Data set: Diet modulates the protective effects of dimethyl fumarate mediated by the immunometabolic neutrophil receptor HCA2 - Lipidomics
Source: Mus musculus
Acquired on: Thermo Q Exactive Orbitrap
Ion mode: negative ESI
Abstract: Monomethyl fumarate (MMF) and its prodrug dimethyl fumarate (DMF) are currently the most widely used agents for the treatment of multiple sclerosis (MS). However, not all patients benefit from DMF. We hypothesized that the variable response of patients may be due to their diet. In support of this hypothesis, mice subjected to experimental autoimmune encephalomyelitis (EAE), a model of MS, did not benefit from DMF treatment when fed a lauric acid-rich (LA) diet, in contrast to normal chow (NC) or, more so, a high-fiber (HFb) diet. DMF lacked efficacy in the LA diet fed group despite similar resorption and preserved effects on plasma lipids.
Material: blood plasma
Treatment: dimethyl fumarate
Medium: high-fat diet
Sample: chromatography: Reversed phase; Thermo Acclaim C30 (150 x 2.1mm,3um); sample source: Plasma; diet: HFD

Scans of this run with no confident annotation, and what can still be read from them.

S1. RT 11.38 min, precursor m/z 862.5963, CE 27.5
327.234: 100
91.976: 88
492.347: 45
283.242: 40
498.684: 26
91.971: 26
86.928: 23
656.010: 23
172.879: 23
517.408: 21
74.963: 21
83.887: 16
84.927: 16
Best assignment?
Likely the lipid PC O-40:7 (C48H84NO7P, [M+HCOO]-).
Peaks:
283.242 C21H31-

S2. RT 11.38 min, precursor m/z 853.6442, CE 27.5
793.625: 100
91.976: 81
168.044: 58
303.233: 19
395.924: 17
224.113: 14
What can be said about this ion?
Best ion formula, uncertain: C48H90N2O8P-.
Peaks:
168.044 C4H11NO4P-
303.233 C20H31O2-
793.625 C46H86N2O6P-

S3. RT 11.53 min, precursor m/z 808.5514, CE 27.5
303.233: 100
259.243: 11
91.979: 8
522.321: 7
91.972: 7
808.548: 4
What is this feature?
Ion C45H79NO9P-, likely [M-H]- of C45H80NO9P; structure open.
Chance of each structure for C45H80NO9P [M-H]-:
CCCCCC=CCC=CCC=CCC=CCCCC(=O)OC(COC(C)=O)COP(=O)(O)OCCNC(=O)CCCCCCCCCCCCCCCCC, p=19%
CCCCCC=CCC=CCC=CCC=CCCCC(=O)OCC(COP(=O)(O)OCCNC(=O)CCCCCCCCCCCCCCCCC)OC(C)=O, p=12%
CCCCCC=CCC=CCC=CCC=CCCCC(=O)OCC(COP(=O)(O)OCCNC(=O)CCCCCCC)OC(=O)CCCCCCCCCCC, p=3%
CCCCCC=CCC=CCC=CCC=CCCCC(=O)OCC(COP(=O)(O)OCCNC(=O)CCCCC)OC(=O)CCCCCCCCCCCCC, p=3%
not listed, p=63%
Peaks:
259.243 C19H31-
303.233 C20H31O2-
522.321 C25H49NO8P-
808.548 C45H79NO9P- precursor

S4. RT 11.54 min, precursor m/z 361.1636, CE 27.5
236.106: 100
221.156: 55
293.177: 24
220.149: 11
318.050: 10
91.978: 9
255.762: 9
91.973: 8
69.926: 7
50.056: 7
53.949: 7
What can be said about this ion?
Formula candidates: C20H25O6- 0.29.

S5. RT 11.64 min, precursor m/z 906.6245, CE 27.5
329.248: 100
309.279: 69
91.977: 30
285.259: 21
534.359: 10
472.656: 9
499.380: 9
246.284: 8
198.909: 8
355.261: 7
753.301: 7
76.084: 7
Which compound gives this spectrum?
Lipid PC 42:6 (C50H88NO8P, [M+HCOO]-); chains and positions are not fixed. A better scan would help confirm this.
Peaks:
285.259 C21H33-
309.279 C20H37O2-
329.248 C22H33O2-
355.261 C17H40O5P-
534.359 C27H53NO7P-

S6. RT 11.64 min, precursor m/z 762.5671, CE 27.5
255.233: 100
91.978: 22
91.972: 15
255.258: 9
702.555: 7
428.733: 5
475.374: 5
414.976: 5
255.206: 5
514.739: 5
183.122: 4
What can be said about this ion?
Ion C41H81NO9P-, likely [M+HCOO]- of C40H80NO7P; structure open. Likely class: Glycerophospholipids. A better scan would help confirm this.
Peaks:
255.233 C16H31O2-

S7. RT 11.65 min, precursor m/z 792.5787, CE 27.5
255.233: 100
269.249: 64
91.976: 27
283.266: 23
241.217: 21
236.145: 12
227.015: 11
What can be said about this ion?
Tentatively the lipid PC 33:0 (C41H82NO8P, [M+HCOO]-). A better scan would help confirm this.
Peaks:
236.145 C17H18N-
241.217 C15H29O2-
255.233 C16H31O2-
269.249 C17H33O2-
283.266 C18H35O2-

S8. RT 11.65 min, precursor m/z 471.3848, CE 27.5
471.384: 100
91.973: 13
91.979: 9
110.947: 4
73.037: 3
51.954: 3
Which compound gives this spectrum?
Best ion formula, uncertain: C31H51O3-.

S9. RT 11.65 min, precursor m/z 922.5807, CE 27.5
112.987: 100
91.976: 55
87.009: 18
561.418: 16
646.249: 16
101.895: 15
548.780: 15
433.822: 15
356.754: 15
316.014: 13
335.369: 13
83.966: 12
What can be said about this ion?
Best ion formula, uncertain: C48H86NNaO12P-. This ion alone may not settle the call.
Peaks:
87.009 C3H3O3-
112.987 C2H2NaO4-
335.369 C24H47-

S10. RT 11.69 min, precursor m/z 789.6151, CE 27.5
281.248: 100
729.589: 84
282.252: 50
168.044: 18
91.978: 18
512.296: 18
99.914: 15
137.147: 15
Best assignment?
Best ion formula, uncertain: C43H86N2O8P-. The spectrum may be mixed.
Peaks:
168.044 C4H11NO4P-
281.248 C18H33O2-
729.589 C41H82N2O6P-

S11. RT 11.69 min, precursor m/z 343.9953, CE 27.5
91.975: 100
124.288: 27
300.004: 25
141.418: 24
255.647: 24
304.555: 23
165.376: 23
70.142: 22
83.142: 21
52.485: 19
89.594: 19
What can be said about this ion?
Reads as inorganic or metal-containing ion.

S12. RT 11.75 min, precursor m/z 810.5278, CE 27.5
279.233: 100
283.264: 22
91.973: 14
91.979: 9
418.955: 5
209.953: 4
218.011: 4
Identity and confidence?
Best ion formula, uncertain: C44H77NO10P-. A better scan would help confirm this.
Peaks:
279.233 C18H31O2-
283.264 C18H35O2-

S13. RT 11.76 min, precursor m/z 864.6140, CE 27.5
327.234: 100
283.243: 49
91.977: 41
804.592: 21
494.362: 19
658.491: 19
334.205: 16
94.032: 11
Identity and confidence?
Tentatively the lipid PC O-40:6 (C48H86NO7P, [M+HCOO]-).
Peaks:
283.243 C21H31-
334.205 C19H28NO4-
804.592 C47H83NO7P-

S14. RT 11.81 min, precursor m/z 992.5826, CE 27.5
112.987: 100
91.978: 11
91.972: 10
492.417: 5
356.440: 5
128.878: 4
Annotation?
Best ion formula, uncertain: C51H88NNaO14P-. This ion alone may not settle the call.
Peaks:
112.987 C2H2NaO4-

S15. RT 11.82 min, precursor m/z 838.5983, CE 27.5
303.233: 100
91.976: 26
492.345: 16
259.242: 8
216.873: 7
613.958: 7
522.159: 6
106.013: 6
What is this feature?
Ion C47H85NO9P-, likely [M+HCOO]- of C46H84NO7P; structure open. Likely class: Glycerophospholipids.
Peaks:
259.242 C19H31-
303.233 C20H31O2-
492.345 C25H51NO6P-

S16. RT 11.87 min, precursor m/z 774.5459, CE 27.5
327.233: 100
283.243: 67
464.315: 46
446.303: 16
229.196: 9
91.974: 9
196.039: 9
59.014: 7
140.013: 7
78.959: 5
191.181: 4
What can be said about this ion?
Tentatively the lipid PE O-40:7 (C45H78NO7P, [M-H]-).
Peaks:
59.014 C2H3O2-
78.959 O3P-
140.013 C2H7NO4P-
191.181 C14H23-
196.039 C5H11NO5P-
229.196 C17H25-
283.243 C21H31-
446.303 C23H45NO5P-

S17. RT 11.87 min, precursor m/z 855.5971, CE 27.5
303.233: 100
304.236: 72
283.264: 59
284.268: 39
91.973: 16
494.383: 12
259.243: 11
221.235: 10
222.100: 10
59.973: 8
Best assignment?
Likely the lipid PC 38:4 (C46H84NO8P, [M+HCOO]-). What was isolated is the M+1 isotope of that ion.

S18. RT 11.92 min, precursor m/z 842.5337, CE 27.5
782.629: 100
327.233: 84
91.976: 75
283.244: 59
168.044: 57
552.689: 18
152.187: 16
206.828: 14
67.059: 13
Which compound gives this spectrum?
Composition C46H78NNaO9P-; not identified further. Likely class: Glycerophospholipids. This ion alone may not settle the call.

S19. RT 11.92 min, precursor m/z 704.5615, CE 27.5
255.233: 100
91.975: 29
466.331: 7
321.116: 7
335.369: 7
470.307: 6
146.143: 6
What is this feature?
Ion C39H79NO7P-, likely [M-H]- of C39H80NO7P; structure open.
Chance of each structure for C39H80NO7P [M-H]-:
CCCCCCCCCCCCCCCCOCC(COP(=O)(O)OCCN(C)C)OC(=O)CCCCCCCCCCCCCCC (in silico), p=6%
not listed, p=94%
Peaks:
255.233 C16H31O2-
335.369 C24H47-
466.331 C23H49NO6P-
